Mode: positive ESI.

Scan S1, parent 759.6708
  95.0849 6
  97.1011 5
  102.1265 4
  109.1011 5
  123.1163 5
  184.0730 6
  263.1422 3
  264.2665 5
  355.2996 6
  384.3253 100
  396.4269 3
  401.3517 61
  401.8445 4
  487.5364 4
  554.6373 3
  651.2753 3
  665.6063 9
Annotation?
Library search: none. Ranked ion formulas (unconfirmed): C44H92N2O5P+ 0.21. Fragments with one fitting formula: 123.1163 C9H15+, 109.1011 C8H13+, 97.1011 C7H13+, 95.0849 C7H11+. Retention time: 1828 s.

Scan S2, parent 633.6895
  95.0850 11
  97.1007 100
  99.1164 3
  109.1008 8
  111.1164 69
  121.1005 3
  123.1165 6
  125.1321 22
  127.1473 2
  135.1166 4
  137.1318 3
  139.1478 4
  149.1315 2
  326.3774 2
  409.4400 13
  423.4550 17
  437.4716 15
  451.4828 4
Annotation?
Likely formula C44H88O ([M+H]+, ion C44H89O+). Confidence 0.86. Retention time: 1819 s.
Chance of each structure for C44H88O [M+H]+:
- 2-dotetracontyloxirane, CCCCCCCCCCCCCCCCCCCCCCCCCCCCCCCCCCCCCCCCCCC1CO1 (4%)
- tetratetracontan-22-one, CCCCCCCCCCCCCCCCCCCCCCC(=O)CCCCCCCCCCCCCCCCCCCCC (4%)
- something else (92%)

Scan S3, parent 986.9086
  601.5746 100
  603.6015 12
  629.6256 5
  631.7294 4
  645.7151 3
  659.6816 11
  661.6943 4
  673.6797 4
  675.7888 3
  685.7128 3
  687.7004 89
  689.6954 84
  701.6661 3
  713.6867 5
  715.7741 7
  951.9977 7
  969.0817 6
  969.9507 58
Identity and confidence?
Best ion formula, uncertain: C63H120NO6+. Retention time: 1837 s.

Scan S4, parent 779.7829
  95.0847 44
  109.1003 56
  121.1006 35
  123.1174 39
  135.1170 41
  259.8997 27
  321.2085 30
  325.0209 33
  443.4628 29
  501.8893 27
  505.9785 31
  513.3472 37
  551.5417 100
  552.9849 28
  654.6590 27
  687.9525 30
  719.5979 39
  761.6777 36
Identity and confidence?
Best ion formula, uncertain: C51H103O4+. This scan alone may not settle the call. Retention time: 1838 s.

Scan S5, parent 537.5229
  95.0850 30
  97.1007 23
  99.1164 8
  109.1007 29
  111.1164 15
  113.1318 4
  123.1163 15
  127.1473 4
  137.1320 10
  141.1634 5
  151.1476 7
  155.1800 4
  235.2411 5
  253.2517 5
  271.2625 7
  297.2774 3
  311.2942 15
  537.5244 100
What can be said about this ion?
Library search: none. Ranked ion formulas (unconfirmed): C35H69O3+ 0.83. Top candidate: [M+H]+ of C35H68O3. Fragments with one fitting formula: 151.1476 C11H19+, 137.1320 C10H17+, 123.1163 C9H15+, 111.1164 C8H15+, 109.1007 C8H13+, 99.1164 C7H15+, 97.1007 C7H13+, 95.0850 C7H11+. Retention time: 1821 s.

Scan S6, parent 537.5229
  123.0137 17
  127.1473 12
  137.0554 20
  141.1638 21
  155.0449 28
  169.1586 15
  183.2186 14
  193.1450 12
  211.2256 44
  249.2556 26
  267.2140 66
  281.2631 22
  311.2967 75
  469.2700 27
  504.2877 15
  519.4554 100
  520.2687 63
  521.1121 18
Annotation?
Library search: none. Formula: undetermined. Fragments with one fitting formula: 169.1586 C11H21O+, 155.0449 C6H7N2O3+, 141.1638 C10H21+, 127.1473 C9H19+. Retention time: 1821 s.

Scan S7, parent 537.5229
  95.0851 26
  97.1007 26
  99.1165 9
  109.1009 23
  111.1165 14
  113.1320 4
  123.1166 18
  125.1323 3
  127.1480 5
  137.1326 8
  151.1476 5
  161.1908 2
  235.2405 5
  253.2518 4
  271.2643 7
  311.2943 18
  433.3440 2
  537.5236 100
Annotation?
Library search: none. Ranked ion formulas (unconfirmed): C35H69O3+ 0.81. Top candidate: [M+H]+ of C35H68O3. Fragments with one fitting formula: 137.1326 C10H17+, 127.1480 C9H19+, 123.1166 C9H15+, 111.1165 C8H15+, 109.1009 C8H13+, 99.1165 C7H15+, 97.1007 C7H13+, 95.0851 C7H11+. Retention time: 1834 s.

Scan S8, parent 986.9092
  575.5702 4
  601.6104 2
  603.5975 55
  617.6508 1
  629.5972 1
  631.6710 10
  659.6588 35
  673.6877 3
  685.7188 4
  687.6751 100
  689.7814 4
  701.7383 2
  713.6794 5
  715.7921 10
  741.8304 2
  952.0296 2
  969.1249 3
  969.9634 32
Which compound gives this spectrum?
Ion formula C63H120NO6+; adduct and structure open. This scan alone may not settle the call. Retention time: 1828 s.

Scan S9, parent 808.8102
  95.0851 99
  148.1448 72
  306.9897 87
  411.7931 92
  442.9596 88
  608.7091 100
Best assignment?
Best ion formula, uncertain: C52H106NO4+. Retention time: 1824 s.

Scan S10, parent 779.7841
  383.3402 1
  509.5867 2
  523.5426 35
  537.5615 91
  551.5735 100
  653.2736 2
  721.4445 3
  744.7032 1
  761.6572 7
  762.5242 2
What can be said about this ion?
Best ion formula, uncertain: C51H103O4+. This scan alone may not settle the call. Confidence 0.70. Retention time: 1826 s.

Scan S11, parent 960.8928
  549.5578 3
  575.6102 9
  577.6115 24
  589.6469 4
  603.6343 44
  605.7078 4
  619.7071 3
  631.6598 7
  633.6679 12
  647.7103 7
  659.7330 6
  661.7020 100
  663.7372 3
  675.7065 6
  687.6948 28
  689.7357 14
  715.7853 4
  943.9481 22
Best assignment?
Best ion formula, uncertain: C61H118NO6+. Retention time: 1830 s.

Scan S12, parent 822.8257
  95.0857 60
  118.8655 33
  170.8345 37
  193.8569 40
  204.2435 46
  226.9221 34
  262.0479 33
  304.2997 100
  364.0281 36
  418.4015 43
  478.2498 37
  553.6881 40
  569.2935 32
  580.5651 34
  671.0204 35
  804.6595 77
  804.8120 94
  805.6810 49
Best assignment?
A weak lead: Cer 53:0;O3, C53H107NO4, [M+H]+. Retention time: 1830 s.

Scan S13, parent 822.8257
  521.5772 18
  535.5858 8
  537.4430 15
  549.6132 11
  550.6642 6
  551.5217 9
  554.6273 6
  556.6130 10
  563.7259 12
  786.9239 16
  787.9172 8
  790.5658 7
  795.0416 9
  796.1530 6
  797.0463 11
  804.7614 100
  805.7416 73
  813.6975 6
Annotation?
Best ion formula, uncertain: C53H108NO4+. This scan alone may not settle the call. Retention time: 1830 s.

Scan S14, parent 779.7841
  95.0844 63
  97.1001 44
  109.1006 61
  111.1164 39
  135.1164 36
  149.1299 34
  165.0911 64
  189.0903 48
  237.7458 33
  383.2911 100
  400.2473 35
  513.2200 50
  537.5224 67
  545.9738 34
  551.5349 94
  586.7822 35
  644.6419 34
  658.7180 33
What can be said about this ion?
Best ion formula, uncertain: C51H103O4+. This scan alone may not settle the call. Retention time: 1826 s.

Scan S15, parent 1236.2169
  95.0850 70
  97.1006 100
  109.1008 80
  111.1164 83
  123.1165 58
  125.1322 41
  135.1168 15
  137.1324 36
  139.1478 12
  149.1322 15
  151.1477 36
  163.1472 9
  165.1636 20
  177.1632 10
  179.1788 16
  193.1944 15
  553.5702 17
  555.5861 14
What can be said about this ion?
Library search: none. Formula: undetermined. Fragments with one fitting formula: 151.1477 C11H19+, 137.1324 C10H17+, 125.1322 C9H17+, 123.1165 C9H15+, 111.1164 C8H15+, 109.1008 C8H13+, 97.1006 C7H13+, 95.0850 C7H11+. Retention time: 1825 s.

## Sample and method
Source given for the study: soil microbial community
Acquired on: LTQ Orbitrap Velos Pro
Study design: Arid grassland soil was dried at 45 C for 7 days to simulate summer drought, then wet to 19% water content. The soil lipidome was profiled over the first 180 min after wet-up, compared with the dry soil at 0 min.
Run details: treatment: rewetting with water to 19% gravimetric water; time: 90 min after wet-up; method: LC-MS/MS positive mode, reversed-phase lipidomics; material: arid grassland soil
Data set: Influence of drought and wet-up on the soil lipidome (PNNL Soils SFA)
Tags: soil lipidomics, drought, wet-up
